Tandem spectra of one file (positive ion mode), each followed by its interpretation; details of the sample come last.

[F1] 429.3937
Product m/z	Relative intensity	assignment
91.0545	2
107.0889	2
109.1011	100	C8H13+
110.1022	10
119.9711	1
127.1115	16	C8H15O+
129.1155	3
130.9689	2
172.0953	2
176.0125	2
181.9288	2
196.9999	2
198.0119	2
203.0536	2
264.9608	2
267.2287	2
267.2636	6
282.8003	1
283.0719	1
286.8104	1
311.8174	2
340.1595	2
357.3178	1
363.1461	2
372.0147	3
381.8309	2
383.7432	2
391.9204	2
393.2942	2
393.3763	24	C26H49O2+ (2 H2O lost)
394.3786	3
402.7503	2
411.3818	12	C26H51O3+ (H2O lost)
415.0494	1
427.2022	3
427.3034	12
-> Tentative composition C26H53O4+. A better scan would help confirm this. Confidence 0.82. Retention time: 707 s.

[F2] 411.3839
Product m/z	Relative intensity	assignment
80.9447	5
81.0680	2
82.0726	3
109.1004	100	C8H13+
109.9078	2
110.1032	8
127.1084	9
166.0178	3
180.8794	3
193.8732	2
224.9473	3
240.8861	2
257.1447	4
259.2142	4
267.2668	8	C18H35O+ (C8H16O2 lost)
268.2730	3
283.0927	5
284.8155	2
337.1430	5
339.8187	3
344.9658	4
352.1853	3
366.8058	2
368.9257	5
383.7774	3
393.3758	10	C26H49O2+ (H2O lost)
396.3871	3
-> Tentative composition C26H51O3+. A better scan would help confirm this. Confidence 0.69. Retention time: 708 s.

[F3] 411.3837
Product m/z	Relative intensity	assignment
109.1003	100	C8H13+
110.9419	4
124.0695	8
127.1158	18
174.9023	7
223.0642	7
260.1879	8
273.0376	11
337.2031	8
350.9549	10
352.8347	9
377.7792	5
390.7423	7
391.1585	11
393.3223	8
411.3872	14	C26H51O3+ (precursor)
-> Tentative composition C26H51O3+. Confidence 0.83. Retention time: 709 s.
Candidates for C26H50O3 [M+H]+, with the chance of each: 6-(oxiran-2-yl)hexyl octadecanoate, CCCCCCCCCCCCCCCCCC(=O)OCCCCCCC1CO1 13%; 4-(oxolan-2-yl)butan-2-yl octadecanoate, CCCCCCCCCCCCCCCCCC(=O)OC(C)CCC1CCCO1 12%; something else 75%

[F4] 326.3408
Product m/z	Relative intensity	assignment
220.8678	2
233.8953	5
235.8910	2
238.8414	2
251.9082	1
252.9153	2
261.8618	2
261.8951	5
263.8961	3
264.8965	3
267.2884	2
271.0968	2
279.9052	8
282.3169	4
282.8975	2
283.8916	2
284.2394	5
284.2967	100	C18H38NO+ (C3H6 lost)
284.9064	4
285.2030	3
285.3003	29
286.8842	2
287.3148	2
289.1186	2
297.6871	2
302.9545	2
303.2804	3
307.1909	2
308.2106	3
310.3044	2
324.3285	4
326.3429	18	C21H44NO+ (precursor)
-> Tentative composition C21H44NO+. Confidence 0.57. Retention time: 711 s.

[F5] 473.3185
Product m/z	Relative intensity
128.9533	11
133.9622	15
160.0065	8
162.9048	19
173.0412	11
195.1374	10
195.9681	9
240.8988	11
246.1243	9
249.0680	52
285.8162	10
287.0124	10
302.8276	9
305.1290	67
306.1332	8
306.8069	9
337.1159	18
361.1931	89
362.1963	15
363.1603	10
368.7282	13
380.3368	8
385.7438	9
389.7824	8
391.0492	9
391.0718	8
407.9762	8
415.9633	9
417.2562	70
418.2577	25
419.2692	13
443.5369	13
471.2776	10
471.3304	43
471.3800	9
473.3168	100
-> Composition C29H46O3P+; not identified further. A better scan would help confirm this. Retention time: 711 s.

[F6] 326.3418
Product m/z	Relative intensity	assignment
84.0811	1
95.0866	2
109.0631	2
150.1172	2
204.8017	2
206.8784	1
208.9275	3
210.8904	2
221.1473	1
228.2275	2
230.8777	1
236.0227	2
238.8764	5
239.0834	2
243.8854	4
244.8882	4
245.8782	2
256.8957	3
258.8770	2
259.9117	2
261.8990	9
263.8589	1
266.2880	3
279.9023	1
280.9034	2
281.0550	2
281.8941	2
282.3037	1
284.2970	100	C18H38NO+ (C3H6 lost)
284.9123	2
285.2976	28
286.3008	3
303.8686	2
308.8480	1
324.3332	5
326.3430	19	C21H44NO+ (precursor)
-> Tentative composition C21H44NO+. Confidence 0.88. Retention time: 712 s.

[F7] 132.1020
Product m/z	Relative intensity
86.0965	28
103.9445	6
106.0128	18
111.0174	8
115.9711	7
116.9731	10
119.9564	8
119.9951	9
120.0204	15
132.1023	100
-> Likely formula C6H13NO2 ([M+H]+, ion C6H14NO2+). Retention time: 714 s.

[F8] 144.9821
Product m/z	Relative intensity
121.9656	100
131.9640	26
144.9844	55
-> Reads as inorganic or metal-containing ion. Confidence 0.80. Retention time: 718 s.

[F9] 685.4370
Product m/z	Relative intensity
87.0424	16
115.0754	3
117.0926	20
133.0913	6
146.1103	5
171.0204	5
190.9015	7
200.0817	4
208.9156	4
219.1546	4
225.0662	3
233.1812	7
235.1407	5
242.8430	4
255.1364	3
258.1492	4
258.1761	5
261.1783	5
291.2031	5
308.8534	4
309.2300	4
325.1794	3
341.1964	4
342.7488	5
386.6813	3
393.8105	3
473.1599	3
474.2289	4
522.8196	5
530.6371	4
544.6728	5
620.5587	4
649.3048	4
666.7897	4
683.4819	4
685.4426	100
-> Tentative composition C42H63NaO4P+. Another ion of the same compound would help confirm this. Retention time: 725 s.

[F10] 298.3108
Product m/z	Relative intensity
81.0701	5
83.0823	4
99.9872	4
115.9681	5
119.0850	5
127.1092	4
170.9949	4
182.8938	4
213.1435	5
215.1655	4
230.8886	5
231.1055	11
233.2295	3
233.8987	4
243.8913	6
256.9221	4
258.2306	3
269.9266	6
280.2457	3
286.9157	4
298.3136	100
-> Tentative composition C19H40NO+. Retention time: 725 s.

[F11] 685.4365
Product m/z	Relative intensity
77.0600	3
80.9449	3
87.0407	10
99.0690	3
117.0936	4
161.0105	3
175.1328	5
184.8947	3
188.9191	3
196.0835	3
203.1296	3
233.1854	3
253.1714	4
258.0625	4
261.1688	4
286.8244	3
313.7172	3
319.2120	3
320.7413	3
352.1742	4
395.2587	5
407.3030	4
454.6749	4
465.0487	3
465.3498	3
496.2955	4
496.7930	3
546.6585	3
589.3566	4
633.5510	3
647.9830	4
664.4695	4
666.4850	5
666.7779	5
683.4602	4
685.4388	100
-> Tentative composition C42H63NaO4P+. Another ion of the same compound would help confirm this. Retention time: 725 s.

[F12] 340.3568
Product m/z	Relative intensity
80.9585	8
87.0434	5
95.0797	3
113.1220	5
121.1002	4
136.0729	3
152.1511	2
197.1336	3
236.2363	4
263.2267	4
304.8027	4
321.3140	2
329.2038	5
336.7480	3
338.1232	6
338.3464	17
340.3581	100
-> Tentative composition C22H46NO+. The call may need more than this one scan. Retention time: 729 s.

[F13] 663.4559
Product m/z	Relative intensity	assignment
87.0427	12
200.1303	5
202.9065	6
204.1562	4
222.8604	5
229.0691	6
235.1559	4
251.0393	5
266.7374	4
285.0044	4
310.8398	5
327.0794	11
328.0821	5
383.1409	34	C22H24O4P+
384.1435	13
429.0806	5
439.2036	30	C26H32O4P+
440.1274	5
440.2137	10
495.2639	62	C30H40O4P+ (C12H24 lost)
495.5749	5
496.2694	23
522.3737	4
540.3517	4
551.3354	54
552.3222	10
574.7038	8
607.2556	4
607.3493	13
607.3956	46	C38H56O4P+ (C4H8 lost)
607.6266	5
608.3937	18
609.4036	5	C38H58O4P+ (C4H6 lost)
610.4029	4
661.4610	10
663.4586	100	C42H64O4P+ (precursor)
-> [M+H]+ of C42H63O4P, probably Tris(2,4-di-tert-butylphenyl)phosphate, CC(C)(C)c1ccc(OP(=O)(Oc2ccc(C(C)(C)C)cc2C(C)(C)C)Oc2ccc(C(C)(C)C)cc2C(C)(C)C)c(C(C)(C)C)c1. Confidence 0.76. Retention time: 731 s.
Candidates for C42H63O4P [M+H]+, with the chance of each: Tris(2,4-di-tert-butylphenyl)phosphate, CC(C)(C)c1ccc(OP(=O)(Oc2ccc(C(C)(C)C)cc2C(C)(C)C)Oc2ccc(C(C)(C)C)cc2C(C)(C)C)c(C(C)(C)C)c1 76%; tris(2,6-ditert-butylphenyl) phosphate, CC(C)(C)c1cccc(C(C)(C)C)c1OP(=O)(Oc1c(C(C)(C)C)cccc1C(C)(C)C)Oc1c(C(C)(C)C)cccc1C(C)(C)C 4%; tris(2,5-ditert-butylphenyl) phosphate, CC(C)(C)c1ccc(C(C)(C)C)c(OP(=O)(Oc2cc(C(C)(C)C)ccc2C(C)(C)C)Oc2cc(C(C)(C)C)ccc2C(C)(C)C)c1 3%; something else 17%

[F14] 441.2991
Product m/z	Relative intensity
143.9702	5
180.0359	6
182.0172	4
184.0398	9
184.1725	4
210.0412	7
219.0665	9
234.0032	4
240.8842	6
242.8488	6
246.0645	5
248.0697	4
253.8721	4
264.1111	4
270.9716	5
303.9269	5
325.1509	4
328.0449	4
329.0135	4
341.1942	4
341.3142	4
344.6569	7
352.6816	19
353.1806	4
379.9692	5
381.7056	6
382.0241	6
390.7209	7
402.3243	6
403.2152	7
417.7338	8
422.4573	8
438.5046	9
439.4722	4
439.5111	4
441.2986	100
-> Composition C26H42NaO4+; not identified further. Another ion of the same compound would help confirm this. Retention time: 735 s.

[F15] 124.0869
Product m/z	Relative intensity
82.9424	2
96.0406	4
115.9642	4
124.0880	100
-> Tentative composition C6H10N3+. Retention time: 735 s.

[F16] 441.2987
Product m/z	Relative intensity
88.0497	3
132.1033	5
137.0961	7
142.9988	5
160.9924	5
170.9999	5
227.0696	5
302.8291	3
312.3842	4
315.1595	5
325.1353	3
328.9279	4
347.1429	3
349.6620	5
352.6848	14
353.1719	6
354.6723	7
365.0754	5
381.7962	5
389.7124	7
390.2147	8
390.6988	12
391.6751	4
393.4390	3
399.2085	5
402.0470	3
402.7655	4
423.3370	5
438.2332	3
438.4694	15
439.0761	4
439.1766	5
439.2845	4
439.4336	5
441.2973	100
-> Composition C26H42NaO4+; not identified further. Another ion of the same compound would help confirm this. Retention time: 736 s.

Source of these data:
Sample origin: Mus musculus
Acquired on: Bruker impact HD (Q-TOF)
Material: maternal liver
Time: embryonic day 17.5
Title: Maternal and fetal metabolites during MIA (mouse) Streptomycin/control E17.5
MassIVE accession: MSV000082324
